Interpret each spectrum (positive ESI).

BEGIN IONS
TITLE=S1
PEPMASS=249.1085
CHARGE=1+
95.0852 3 C7H11+
109.1009 3 C8H13+
119.0852 3 C9H11+
121.1010 3 C9H13+
133.1009 6 C10H13+
147.1165 4 C11H15+
161.0957 22 C11H13O+ (CH5NaO3 lost)
165.1272 3 C11H17O+ (CHNaO3 lost)
175.1476 3
176.1194 3
189.1272 3
189.1632 8
193.1216 4
203.1792 5
213.1631 3
231.1374 2
231.1738 25
249.1089 100 precursor
END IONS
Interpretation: Best ion formula, uncertain: C12H18NaO4+. Another ion of the same compound would help confirm this. It comes off at 18.7 min.

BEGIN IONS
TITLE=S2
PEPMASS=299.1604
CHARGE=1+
95.0854 2 C7H11+
119.0855 2 C9H11+
121.1010 2 C9H13+
131.0856 2 C10H11+
133.1010 1 C10H13+
145.1008 15 C11H13+
147.1163 1 C11H15+
171.1165 2 C13H15+
193.1219 1 C12H17O2+
197.1322 2 C15H17+
211.1474 2 C16H19+ (CH5NaO3 lost)
239.1787 2
241.0301 2
253.1583 3
253.1943 4
281.1531 2
281.1891 4
299.1612 100 precursor
END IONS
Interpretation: Best ion formula, uncertain: C17H24NaO3+. Another ion of the same compound would help confirm this. It comes off at 18.7 min.

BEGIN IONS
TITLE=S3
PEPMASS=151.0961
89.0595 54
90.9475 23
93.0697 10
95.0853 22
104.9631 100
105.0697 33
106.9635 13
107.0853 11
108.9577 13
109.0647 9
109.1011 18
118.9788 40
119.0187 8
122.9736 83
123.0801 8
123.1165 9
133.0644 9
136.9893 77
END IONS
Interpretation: Likely formula C6H14O4 ([M+H]+, ion C6H15O4+). Some main peaks are unassigned, so the spectrum may be mixed. It comes off at 18.6 min.

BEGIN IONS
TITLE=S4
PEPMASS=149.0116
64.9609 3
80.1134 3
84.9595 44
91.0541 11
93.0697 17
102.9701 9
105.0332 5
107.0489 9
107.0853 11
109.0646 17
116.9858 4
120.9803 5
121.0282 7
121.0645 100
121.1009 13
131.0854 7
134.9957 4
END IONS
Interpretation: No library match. Formula: undetermined. It comes off at 18.7 min.

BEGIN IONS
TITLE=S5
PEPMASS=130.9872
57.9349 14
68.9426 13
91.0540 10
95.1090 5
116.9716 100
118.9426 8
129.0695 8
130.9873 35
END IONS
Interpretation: Likely inorganic or metal-containing ion. It comes off at 18.6 min.

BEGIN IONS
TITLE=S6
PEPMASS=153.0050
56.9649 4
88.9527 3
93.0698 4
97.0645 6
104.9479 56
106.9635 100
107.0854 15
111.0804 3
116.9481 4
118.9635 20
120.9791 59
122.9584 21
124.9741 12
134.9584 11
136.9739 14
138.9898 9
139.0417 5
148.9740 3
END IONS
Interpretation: Likely inorganic or metal-containing ion. It comes off at 18.6 min.

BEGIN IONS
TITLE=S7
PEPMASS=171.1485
55.0544 1
57.0700 5 C4H9+
69.0697 2 C5H9+
71.0490 1
72.0443 15 C3H6NO+ (C6H13N lost)
73.0282 4
77.0296 1
83.0853 5 C6H11+ (C3H8N2O lost)
83.9866 1
87.0439 2
89.0708 40 C3H9N2O+ (C6H10 lost)
139.0416 1
143.0853 4
153.0906 2
153.1267 1
156.0932 1
157.0174 2
171.1487 100 precursor
END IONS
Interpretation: [M+H]+ of C9H18N2O; a weak lead is 3-Cyclohexyl-1,1-dimethylurea, CN(C)C(=O)NC1CCCCC1 or something close to it. It comes off at 18.7 min.
Ranked candidates for C9H18N2O [M+H]+: 3-Cyclohexyl-1,1-dimethylurea, CN(C)C(=O)NC1CCCCC1 (0.25) | something else (0.75)

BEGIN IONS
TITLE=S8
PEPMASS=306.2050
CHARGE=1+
57.0699 4
64.0424 3
97.9662 4
134.9252 4
194.1169 23 C11H16NO2+
199.2117 3
219.1737 8 C15H23O+ (C3H5NO2 lost)
222.8716 4
229.1577 18 C16H21O+ (C2H7NO2 lost)
243.1736 100 C17H23O+ (CH5NO2 lost)
250.1798 28 C15H24NO2+ (C3H4O lost)
259.1688 6 C17H23O2+ (CH5NO lost)
289.1795 5 C18H25O3+ (NH3 lost)
291.1842 5
END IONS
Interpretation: Best ion formula, uncertain: C18H28NO3+. It comes off at 18.7 min.

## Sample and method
Mass spectrometer: Q Exactive HF
Material: river surface water
Extract: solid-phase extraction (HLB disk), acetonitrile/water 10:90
Setting: river, Luxembourg monitoring
Method: LC-HRMS Q Exactive HF, positive mode
Study: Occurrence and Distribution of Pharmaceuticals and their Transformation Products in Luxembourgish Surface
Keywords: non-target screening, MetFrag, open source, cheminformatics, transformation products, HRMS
